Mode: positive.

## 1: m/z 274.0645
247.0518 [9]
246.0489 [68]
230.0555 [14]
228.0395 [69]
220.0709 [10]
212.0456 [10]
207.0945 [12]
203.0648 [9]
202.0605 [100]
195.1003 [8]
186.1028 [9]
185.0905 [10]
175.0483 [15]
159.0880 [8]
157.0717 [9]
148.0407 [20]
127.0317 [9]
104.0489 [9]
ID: Tentative composition C12H9N4O4+. What was isolated is the M+1 isotope of that ion. It comes off at 114 s.

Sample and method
Species: Mus musculus
Instrument: impact
Genotype: ApoE knockout
Material: feces
Data set: ApoE-Knockout Mice Hypoxia Antibiotics
